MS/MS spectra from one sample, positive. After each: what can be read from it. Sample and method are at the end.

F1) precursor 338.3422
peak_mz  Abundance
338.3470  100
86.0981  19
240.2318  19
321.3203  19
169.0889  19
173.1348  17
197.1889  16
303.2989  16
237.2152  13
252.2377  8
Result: Composition C22H44NO+; not identified further. This scan alone may not settle the call. Observed at 9.4 min.

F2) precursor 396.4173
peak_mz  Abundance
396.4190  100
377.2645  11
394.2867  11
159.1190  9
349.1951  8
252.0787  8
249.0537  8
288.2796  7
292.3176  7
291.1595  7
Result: Tentative composition C26H54NO+. This scan alone may not settle the call. Observed at 9.5 min.

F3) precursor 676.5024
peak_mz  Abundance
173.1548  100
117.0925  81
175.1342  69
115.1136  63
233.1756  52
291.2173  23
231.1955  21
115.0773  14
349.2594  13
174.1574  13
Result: Low-mass fragments fit 117.0925 C6H13O2+, 115.1136 C7H15O+, 115.0773 C6H11O2+. No confident formula. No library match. Observed at 9.5 min.

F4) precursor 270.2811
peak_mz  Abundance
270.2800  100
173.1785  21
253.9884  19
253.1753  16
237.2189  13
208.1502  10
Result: Tentative composition C17H36NO+. This scan alone may not settle the call. Observed at 9.5 min.

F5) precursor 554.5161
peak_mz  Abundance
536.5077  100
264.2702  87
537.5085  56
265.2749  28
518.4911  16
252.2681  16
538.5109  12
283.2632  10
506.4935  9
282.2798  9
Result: Likely formula C34H67NO4 ([M+H]+, ion C34H68NO4+). This scan alone may not settle the call. Confidence 0.93. Observed at 9.6 min.
Assigned peaks: 536.5077 = C34H66NO3+ (loss of H2O); 506.4935 = C33H64NO2+ (loss of CH4O2); 283.2632 = C18H35O2+; 282.2798 = C18H36NO+; 264.2702 = C18H34N+; 252.2681 = C17H34N+

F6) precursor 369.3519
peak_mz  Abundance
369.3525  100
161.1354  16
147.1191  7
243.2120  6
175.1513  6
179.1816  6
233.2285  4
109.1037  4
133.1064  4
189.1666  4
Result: Composition C27H45+; not identified further. Observed at 9.6 min.

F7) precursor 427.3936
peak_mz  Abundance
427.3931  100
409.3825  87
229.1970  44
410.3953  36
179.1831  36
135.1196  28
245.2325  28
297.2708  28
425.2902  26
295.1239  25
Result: Composition C30H51O+; not identified further. Observed at 9.6 min.

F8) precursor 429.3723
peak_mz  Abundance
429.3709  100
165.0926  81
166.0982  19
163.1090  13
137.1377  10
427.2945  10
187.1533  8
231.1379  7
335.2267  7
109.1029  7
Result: Low-mass fragments fit 109.1029 C8H13+. Candidate ion formulas, none certain: C29H49O2+, score 0.33. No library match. Observed at 9.7 min.

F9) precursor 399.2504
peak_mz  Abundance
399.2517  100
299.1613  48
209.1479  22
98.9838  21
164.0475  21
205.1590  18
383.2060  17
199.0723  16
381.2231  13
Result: Likely formula C18H39O7P ([M+H]+, ion C18H40O7P+). Likely class: Organic phosphoric acids and derivatives. Confidence 0.73. Observed at 9.7 min.
Assigned peaks: 399.2517 = precursor; 299.1613 = C12H28O6P+; 205.1590 = C14H21O+; 98.9838 = H4O4P+
Structure candidates for C18H39O7P [M+H]+, most likely first: Tri(butoxyethyl)phosphate, CCCCOC(C)OP(=O)(OC(C)OCCCC)OC(C)OCCCC 51%; tris[1-(2-methylpropoxy)ethyl] phosphate, CC(C)COC(C)OP(=O)(OC(C)OCC(C)C)OC(C)OCC(C)C 9%; none of these 40%

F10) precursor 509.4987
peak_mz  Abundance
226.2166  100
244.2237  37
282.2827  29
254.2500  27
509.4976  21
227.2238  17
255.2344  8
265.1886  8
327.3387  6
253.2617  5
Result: Tentative composition C32H65N2O2+. This scan alone may not settle the call. Confidence 0.75. Observed at 9.8 min.
Assigned peaks: 327.3387 = C20H43N2O+; 282.2827 = C18H36NO+; 255.2344 = C16H31O2+; 254.2500 = C16H32NO+; 226.2166 = C14H28NO+

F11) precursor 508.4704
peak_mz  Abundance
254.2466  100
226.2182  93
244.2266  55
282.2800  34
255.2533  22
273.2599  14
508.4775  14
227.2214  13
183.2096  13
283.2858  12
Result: Tentative composition C32H62NO3+. This scan alone may not settle the call. Confidence 0.74. Observed at 9.8 min.
Assigned peaks: 508.4775 = precursor; 282.2800 = C18H36NO+; 273.2599 = C20H33+; 244.2266 = C14H30NO2+; 226.2182 = C14H28NO+

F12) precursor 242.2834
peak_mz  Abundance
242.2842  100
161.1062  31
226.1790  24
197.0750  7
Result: Composition C16H36N+; not identified further. Observed at 9.8 min.

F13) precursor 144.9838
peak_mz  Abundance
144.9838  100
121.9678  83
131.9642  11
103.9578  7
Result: Tentative composition C5H2N2NaS+. This scan alone may not settle the call. Observed at 9.9 min.

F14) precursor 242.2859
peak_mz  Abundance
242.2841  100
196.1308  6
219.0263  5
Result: Composition C16H36N+; not identified further. This scan alone may not settle the call. Observed at 9.9 min.

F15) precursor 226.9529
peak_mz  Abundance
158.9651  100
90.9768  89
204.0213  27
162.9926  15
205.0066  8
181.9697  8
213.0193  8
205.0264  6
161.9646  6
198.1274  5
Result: Reads as salt cluster ion (C3H3O6Na4+). This scan alone may not settle the call. Confidence 0.90. Observed at 9.9 min.

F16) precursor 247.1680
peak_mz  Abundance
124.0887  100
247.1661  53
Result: Composition C12H19N6+; not identified further. This scan alone may not settle the call. Confidence 0.91. Observed at 10.0 min.
Assigned peaks: 247.1661 = precursor; 124.0887 = C6H10N3+

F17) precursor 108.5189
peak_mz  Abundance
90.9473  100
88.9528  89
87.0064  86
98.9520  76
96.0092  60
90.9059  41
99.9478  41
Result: Likely inorganic or metal-containing ion. This scan alone may not settle the call. Confidence 0.74. Observed at 10.0 min.

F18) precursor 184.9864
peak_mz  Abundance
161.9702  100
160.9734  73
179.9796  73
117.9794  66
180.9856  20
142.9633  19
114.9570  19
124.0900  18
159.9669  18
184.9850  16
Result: Likely inorganic or metal-containing ion. Confidence 0.80. Observed at 10.0 min.

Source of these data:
Species: Homo sapiens
MS platform: maXis
Preparation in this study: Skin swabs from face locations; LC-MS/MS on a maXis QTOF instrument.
Material: facial skin swab
Time: day 14, 4 hours after use
Treatment: Colgate facial cleanser
Project: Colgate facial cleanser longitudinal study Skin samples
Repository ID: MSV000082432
